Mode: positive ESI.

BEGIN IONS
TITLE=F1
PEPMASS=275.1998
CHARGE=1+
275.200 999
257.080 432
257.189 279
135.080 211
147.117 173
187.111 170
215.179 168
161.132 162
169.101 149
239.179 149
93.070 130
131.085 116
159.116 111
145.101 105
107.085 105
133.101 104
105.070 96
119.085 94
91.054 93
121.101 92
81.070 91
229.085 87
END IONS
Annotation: Ion formula C18H27O2+; adduct and structure open. Class: Fatty Acyls. RT 349 s.
Assigned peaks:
275.200: precursor
257.189: C18H25O+ (loss of H2O)
239.179: C18H23+ (loss of 2 H2O)
215.179: C16H23+ (loss of C2H4O2)
187.111: C13H15O+ (loss of C5H12O)
161.132: C12H17+
159.116: C12H15+
147.117: C11H15+
145.101: C11H13+
135.080: C9H11O+
133.101: C10H13+
131.085: C10H11+
121.101: C9H13+
119.085: C9H11+
107.085: C8H11+
105.070: C8H9+
93.070: C7H9+
91.054: C7H7+
81.070: C6H9+

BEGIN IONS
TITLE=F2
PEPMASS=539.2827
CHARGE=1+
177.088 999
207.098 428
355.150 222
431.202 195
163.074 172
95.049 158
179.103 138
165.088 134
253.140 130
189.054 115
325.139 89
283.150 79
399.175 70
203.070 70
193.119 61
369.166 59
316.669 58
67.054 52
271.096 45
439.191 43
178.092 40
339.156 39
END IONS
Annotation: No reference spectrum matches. Formula: undetermined. Small ions: 95.049 C6H7O+, 67.054 C5H7+. RT 335 s.

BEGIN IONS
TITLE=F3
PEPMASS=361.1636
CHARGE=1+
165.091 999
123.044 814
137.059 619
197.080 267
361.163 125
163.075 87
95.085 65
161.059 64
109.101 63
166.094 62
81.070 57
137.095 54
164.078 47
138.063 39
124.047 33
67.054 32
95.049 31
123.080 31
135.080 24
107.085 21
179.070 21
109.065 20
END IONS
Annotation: Likely formula C20H24O6 ([M+H]+, ion C20H25O6+). RT 315 s.
Assigned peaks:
361.163: precursor
197.080: C10H13O4+
165.091: C10H13O2+
163.075: C10H11O2+
161.059: C10H9O2+
137.095: C9H13O+
137.059: C8H9O2+
123.044: C7H7O2+
109.101: C8H13+
95.085: C7H11+
81.070: C6H9+
Candidates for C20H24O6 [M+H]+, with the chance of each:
CCCc1c(OCCCCc2cccc(O)c2O)ccc(C(=O)O)c1O, p=14%
not listed, p=86%

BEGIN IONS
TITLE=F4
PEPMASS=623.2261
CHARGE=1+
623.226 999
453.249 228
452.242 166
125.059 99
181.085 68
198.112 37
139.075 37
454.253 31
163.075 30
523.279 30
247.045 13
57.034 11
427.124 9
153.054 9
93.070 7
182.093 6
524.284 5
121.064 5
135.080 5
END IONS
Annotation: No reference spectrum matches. Formula: undetermined. Small ions: 139.075 C8H11O2+, 125.059 C7H9O2+. RT 255 s.

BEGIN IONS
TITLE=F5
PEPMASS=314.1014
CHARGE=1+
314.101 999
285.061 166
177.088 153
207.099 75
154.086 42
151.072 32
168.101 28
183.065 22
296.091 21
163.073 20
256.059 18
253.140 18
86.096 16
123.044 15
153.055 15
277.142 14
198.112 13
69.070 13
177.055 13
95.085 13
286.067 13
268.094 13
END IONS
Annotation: Ion formula C17H16NO5+; adduct and structure open. A better scan would help confirm this. RT 249 s.

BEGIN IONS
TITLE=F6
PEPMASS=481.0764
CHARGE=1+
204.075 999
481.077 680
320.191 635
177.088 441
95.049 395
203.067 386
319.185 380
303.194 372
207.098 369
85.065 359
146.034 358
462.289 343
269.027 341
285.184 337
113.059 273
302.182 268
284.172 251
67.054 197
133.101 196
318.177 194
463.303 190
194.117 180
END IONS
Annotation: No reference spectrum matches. Formula: undetermined. Small ions: 133.101 C10H13+, 113.059 C6H9O2+, 95.049 C6H7O+, 85.065 C5H9O+, 67.054 C5H7+. RT 287 s.

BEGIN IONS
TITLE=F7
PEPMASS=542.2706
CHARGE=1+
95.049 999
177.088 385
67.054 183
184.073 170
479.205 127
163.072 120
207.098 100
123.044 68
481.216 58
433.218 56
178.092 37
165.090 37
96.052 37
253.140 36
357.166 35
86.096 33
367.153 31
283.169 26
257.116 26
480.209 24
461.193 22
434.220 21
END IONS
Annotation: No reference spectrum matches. Formula: undetermined. Small ions: 123.044 C7H7O2+, 95.049 C6H7O+, 67.054 C5H7+. RT 344 s.

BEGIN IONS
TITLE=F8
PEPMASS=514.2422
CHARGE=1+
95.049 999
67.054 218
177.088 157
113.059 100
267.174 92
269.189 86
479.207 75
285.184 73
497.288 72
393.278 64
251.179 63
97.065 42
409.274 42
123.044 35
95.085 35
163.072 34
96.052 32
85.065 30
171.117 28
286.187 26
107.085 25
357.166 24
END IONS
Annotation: Tentatively bisorbibutenolide, CC=CC=CC(=O)C1C(C2(C)OC(=O)C(C)=C2O)C2C(=C(O)C=CC=CC)C(=O)C1(C)C(=O)C2(C)O (C28H32O8, [M+NH4]+). RT 342 s.
Assigned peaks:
479.207: C28H31O7+ (loss of H2O + NH3)
285.184: C19H25O2+
269.189: C19H25O+
267.174: C19H23O+
251.179: C19H23+
113.059: C6H9O2+
97.065: C6H9O+
95.049: C6H7O+
67.054: C5H7+
Candidates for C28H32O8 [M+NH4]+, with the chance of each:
bisorbibutenolide, CC=CC=CC(=O)C1C(C2(C)OC(=O)C(C)=C2O)C2C(=C(O)C=CC=CC)C(=O)C1(C)C(=O)C2(C)O, p=52%
CC=CC=CC(=O)C12C(O)=C(C)C(=O)C(C)(O)C1C1C(=C(O)C=CC=CC)C(=O)C2(C)C(=O)C1(C)O, p=5%
not listed, p=43%

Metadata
Species: Alternaria
Acquired on: Q Exactive
Preparation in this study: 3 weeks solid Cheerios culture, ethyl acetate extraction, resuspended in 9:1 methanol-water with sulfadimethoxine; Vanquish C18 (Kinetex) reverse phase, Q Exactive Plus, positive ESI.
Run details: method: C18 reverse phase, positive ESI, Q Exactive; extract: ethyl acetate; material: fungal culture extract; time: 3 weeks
Project: Chemical and Genetic Fungal Diversity
MassIVE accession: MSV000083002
